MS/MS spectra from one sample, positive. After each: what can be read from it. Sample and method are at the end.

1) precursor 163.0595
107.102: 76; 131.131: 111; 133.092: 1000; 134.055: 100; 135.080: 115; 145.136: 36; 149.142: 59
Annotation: Best ion formula, uncertain: C6H11O5+. This scan alone may not settle the call. Much of the strong signal is not assigned to this ion. RT = 10.5 min

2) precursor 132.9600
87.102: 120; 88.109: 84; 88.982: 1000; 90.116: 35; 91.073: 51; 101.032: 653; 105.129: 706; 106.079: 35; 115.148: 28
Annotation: Reads as inorganic or metal-containing ion. This scan alone may not settle the call. Confidence 0.78. RT = 10.4 min

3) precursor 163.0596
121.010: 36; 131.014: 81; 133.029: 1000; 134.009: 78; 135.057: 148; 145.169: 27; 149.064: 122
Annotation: Best ion formula, uncertain: C6H11O5+. This scan alone may not settle the call. Much of the strong signal is not assigned to this ion. RT = 10.5 min

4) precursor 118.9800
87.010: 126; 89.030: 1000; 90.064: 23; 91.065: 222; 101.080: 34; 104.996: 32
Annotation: Reads as inorganic or metal-containing ion. This scan alone may not settle the call. Confidence 0.78. RT = 10.5 min

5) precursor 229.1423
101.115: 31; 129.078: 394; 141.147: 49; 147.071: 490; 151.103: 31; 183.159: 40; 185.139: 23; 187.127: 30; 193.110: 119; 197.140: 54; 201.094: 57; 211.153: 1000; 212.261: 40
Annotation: The ion is C12H21O4+. This scan alone may not settle the call. Much of the strong signal is not assigned to this ion. RT = 10.4 min

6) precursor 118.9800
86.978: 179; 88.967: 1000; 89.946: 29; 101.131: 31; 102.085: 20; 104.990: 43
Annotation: Reads as inorganic or metal-containing ion. Confidence 0.65. RT = 10.5 min

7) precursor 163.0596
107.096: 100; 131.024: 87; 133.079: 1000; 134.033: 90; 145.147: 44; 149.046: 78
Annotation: Best ion formula, uncertain: C6H11O5+. This scan alone may not settle the call. Much of the strong signal is not assigned to this ion. RT = 10.5 min

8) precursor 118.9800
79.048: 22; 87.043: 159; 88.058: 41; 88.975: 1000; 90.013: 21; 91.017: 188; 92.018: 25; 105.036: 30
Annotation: Reads as inorganic or metal-containing ion. This scan alone may not settle the call. Confidence 0.78. RT = 10.5 min

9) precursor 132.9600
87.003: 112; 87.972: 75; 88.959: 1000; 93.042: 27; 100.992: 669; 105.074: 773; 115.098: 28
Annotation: Reads as inorganic or metal-containing ion. This scan alone may not settle the call. Confidence 0.78. RT = 10.5 min

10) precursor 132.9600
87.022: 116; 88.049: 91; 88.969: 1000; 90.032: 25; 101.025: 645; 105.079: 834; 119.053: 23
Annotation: Reads as inorganic or metal-containing ion. This scan alone may not settle the call. Confidence 0.78. RT = 10.5 min

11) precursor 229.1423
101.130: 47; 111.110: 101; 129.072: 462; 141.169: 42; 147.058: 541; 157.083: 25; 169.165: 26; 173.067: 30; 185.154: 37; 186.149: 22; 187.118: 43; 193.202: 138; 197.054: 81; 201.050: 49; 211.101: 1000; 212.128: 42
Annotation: The ion is C12H21O4+. This scan alone may not settle the call. Much of the strong signal is not assigned to this ion. RT = 10.5 min

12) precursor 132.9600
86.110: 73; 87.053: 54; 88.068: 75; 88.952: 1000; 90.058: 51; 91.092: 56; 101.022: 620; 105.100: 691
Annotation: Reads as inorganic or metal-containing ion. This scan alone may not settle the call. Confidence 0.78. RT = 10.5 min

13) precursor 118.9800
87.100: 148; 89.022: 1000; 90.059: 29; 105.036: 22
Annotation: Reads as inorganic or metal-containing ion. This scan alone may not settle the call. Confidence 0.78. RT = 10.4 min

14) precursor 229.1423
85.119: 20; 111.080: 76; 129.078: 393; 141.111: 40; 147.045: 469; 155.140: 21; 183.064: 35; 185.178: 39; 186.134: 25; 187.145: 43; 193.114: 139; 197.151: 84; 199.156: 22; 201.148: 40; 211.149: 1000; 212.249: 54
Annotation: The ion is C12H21O4+. This scan alone may not settle the call. Much of the strong signal is not assigned to this ion. RT = 10.4 min

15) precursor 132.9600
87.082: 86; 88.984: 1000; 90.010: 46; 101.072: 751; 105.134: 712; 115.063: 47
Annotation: Reads as inorganic or metal-containing ion. This scan alone may not settle the call. Confidence 0.78. RT = 10.5 min

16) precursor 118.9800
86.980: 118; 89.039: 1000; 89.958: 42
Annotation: Reads as inorganic or metal-containing ion. This scan alone may not settle the call. Confidence 0.78. RT = 10.4 min

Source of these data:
MS platform: LTQ Orbitrap Velos (Thermo Scientific)
Run type: pooled QC
Study: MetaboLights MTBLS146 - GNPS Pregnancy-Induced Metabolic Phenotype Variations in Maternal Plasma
